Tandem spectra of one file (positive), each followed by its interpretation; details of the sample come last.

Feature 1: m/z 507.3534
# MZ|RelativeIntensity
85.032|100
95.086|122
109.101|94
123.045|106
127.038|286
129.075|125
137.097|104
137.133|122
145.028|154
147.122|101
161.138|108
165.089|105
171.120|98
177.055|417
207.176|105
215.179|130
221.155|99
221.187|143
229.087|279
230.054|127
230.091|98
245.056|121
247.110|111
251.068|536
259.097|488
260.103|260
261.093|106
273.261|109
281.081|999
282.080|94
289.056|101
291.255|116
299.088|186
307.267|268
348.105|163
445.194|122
Best ion formula, uncertain: C26H51O9+. This ion alone may not settle the call. Observed at 3.4 min.

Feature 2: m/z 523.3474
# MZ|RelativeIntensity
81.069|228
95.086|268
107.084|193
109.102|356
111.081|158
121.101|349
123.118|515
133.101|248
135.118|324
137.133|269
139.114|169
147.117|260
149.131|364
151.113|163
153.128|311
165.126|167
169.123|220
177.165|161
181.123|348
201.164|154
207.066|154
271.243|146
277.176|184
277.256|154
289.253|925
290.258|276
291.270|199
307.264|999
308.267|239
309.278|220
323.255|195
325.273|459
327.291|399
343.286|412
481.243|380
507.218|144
Fragments with one fitting formula: 153.128 C10H17O+, 147.117 C11H15+, 137.133 C10H17+, 121.101 C9H13+, 109.102 C8H13+. Observed at 3.4 min.

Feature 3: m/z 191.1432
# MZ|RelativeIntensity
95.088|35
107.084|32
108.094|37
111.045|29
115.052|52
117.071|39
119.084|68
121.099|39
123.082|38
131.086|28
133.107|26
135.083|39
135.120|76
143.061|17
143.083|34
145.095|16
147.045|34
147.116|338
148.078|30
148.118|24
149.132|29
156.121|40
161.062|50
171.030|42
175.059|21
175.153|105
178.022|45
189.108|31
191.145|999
Peaks explained: 149.132 C11H17+, 131.086 C10H11+. Best ion formula, uncertain: C13H19O+. May be an in-source fragment. Observed at 3.3 min.

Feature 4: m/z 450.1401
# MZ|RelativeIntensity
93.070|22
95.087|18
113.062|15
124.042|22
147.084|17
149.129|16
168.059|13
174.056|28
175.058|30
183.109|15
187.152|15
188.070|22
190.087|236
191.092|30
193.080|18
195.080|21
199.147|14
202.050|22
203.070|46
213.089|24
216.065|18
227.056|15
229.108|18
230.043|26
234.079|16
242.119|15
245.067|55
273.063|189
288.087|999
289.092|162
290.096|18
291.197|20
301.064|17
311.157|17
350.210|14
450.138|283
Main product ions: 288.087 C15H14NO5+, 203.070 C12H11O3+, 190.087 C11H12NO2+. Likely formula C21H23NO10 ([M+H]+, ion C21H24NO10+). Observed at 3.5 min.

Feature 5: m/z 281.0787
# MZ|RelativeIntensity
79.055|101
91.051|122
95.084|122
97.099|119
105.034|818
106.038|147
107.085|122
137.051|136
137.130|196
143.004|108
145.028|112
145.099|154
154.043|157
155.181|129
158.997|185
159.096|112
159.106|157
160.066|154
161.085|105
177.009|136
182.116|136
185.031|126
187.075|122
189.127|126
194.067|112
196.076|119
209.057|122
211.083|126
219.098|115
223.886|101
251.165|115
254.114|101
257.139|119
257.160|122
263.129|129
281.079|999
Assigned ions: 209.057 C12H10NaO2+, 187.075 C12H11O2+, 145.028 C9H5O2+, 107.085 C8H11+, 105.034 C7H5O+. Best ion formula, uncertain: C15H14NaO4+. Observed at 3.4 min.

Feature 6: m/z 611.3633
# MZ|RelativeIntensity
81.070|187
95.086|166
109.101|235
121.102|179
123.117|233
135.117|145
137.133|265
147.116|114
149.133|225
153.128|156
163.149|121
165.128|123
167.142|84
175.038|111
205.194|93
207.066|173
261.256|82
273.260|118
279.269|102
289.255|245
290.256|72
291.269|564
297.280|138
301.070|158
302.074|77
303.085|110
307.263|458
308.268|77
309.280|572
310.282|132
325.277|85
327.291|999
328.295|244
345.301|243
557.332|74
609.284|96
Fragments with one fitting formula: 153.128 C10H17O+, 149.133 C11H17+, 137.133 C10H17+, 123.117 C9H15+, 81.070 C6H9+. Observed at 3.4 min.

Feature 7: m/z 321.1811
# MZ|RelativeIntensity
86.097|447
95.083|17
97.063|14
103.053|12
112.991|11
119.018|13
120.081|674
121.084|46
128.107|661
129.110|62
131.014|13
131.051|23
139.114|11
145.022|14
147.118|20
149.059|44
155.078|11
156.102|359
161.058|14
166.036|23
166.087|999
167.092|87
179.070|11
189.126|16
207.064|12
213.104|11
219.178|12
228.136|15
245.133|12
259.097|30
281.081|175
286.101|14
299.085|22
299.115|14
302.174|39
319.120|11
Likely formula C17H24N2O4 ([M+H]+, ion C17H25N2O4+). A better scan would help confirm this. Observed at 3.4 min.
Structure candidates for C17H24N2O4 [M+H]+, most likely first: CC(=O)NC(CC(C)C)C(=O)NC(Cc1ccccc1)C(=O)O, p=0.15; none of these, p=0.85

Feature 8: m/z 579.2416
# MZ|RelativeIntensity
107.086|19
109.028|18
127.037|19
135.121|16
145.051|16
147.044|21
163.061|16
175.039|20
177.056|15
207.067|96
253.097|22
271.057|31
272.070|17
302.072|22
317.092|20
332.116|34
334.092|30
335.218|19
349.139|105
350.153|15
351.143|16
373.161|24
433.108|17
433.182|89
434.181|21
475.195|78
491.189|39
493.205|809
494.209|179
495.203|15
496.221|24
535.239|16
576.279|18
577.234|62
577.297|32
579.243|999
Likely formula C27H40O12 ([M+Na]+, ion C27H40NaO12+). This ion alone may not settle the call. Observed at 3.5 min.

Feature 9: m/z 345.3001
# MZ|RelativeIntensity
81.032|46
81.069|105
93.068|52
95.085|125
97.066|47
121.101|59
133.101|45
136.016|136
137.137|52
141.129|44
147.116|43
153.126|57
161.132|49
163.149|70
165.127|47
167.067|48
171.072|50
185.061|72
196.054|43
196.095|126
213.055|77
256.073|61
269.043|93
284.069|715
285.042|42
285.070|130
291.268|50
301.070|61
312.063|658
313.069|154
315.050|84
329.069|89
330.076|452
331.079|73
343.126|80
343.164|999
Fragments with one fitting formula: 121.101 C9H13+, 81.069 C6H9+. Observed at 3.4 min.

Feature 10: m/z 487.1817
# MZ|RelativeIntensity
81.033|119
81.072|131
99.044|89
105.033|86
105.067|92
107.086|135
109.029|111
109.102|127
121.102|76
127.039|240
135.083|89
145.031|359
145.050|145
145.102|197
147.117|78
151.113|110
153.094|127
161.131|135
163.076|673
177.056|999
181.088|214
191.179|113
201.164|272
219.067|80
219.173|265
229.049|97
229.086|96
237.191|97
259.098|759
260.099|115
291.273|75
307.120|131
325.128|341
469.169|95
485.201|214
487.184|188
Assigned ions: 325.128 C16H21O7+, 163.076 C10H11O2+. Likely formula C22H30O12 ([M+H]+, ion C22H31O12+). Observed at 3.3 min.

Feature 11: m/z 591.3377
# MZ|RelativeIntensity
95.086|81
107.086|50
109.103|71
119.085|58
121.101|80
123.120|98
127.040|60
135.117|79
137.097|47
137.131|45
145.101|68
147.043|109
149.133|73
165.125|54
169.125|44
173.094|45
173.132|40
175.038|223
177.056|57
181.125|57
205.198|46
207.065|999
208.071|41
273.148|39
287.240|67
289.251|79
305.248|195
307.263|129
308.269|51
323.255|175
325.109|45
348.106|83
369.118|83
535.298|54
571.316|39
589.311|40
Fragments with one fitting formula: 135.117 C10H15+, 121.101 C9H13+, 95.086 C7H11+. Observed at 3.6 min.

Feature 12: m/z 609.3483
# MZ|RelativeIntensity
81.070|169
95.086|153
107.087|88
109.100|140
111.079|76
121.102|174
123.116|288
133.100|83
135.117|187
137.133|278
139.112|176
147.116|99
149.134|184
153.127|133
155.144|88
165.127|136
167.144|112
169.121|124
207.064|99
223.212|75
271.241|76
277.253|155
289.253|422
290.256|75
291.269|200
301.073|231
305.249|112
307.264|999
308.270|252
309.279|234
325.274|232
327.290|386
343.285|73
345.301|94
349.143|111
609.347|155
Likely formula C29H52O13 ([M+H]+, ion C29H53O13+). This ion alone may not settle the call. Observed at 3.5 min.

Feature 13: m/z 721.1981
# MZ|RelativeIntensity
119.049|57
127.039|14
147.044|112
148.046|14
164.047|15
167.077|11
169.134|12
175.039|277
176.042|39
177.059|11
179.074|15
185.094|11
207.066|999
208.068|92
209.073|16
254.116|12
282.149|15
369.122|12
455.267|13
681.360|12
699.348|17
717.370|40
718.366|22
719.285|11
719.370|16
Fragment formulas: 207.066 C11H11O4+, 175.039 C10H7O3+, 147.044 C9H7O2+, 119.049 C8H7O+. Best ion formula, uncertain: C33H37O18+. Observed at 3.6 min.

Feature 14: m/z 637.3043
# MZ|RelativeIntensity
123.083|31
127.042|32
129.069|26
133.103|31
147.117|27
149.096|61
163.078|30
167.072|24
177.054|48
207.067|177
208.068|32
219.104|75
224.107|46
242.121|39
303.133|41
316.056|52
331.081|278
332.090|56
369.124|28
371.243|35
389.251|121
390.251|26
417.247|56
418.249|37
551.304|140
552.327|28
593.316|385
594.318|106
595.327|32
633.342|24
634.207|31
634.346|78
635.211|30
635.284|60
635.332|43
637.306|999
Precursor loses CO2 to 593.316, C3H2O3 to 551.304. Fragments with one fitting formula: 149.096 C10H13O+, 147.117 C11H15+. Observed at 3.4 min.

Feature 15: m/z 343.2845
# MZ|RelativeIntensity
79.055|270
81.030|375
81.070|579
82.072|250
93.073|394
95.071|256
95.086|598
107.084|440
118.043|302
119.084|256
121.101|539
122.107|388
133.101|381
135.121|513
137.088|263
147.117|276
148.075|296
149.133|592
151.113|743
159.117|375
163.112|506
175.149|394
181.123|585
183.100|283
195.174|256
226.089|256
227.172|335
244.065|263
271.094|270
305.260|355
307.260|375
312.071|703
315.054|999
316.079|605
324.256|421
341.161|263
Fragments: 181.123 C11H17O2+, 149.133 C11H17+, 95.086 C7H11+, 81.070 C6H9+. Best ion formula, uncertain: C20H39O4+. Some main peaks are unassigned, so the spectrum may be mixed. Observed at 3.6 min.

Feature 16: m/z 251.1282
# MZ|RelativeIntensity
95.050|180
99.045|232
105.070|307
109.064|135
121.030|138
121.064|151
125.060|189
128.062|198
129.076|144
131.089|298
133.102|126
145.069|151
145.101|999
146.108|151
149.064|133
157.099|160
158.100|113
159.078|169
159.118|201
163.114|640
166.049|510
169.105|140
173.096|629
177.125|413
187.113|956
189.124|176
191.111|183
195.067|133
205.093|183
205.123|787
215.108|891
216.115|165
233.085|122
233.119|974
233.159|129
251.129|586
Main product ions: 205.123 C13H17O2+, 187.113 C13H15O+, 145.101 C11H13+. Composition C14H19O4+; not identified further. Observed at 3.5 min.

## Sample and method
Source: Citrus sinensis
Mass spectrometer: maXis 4G
Preparation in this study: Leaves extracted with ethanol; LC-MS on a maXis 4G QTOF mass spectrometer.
Method: maXis 4G LC-MS
Material: leaf
Extract: ethanol
Project: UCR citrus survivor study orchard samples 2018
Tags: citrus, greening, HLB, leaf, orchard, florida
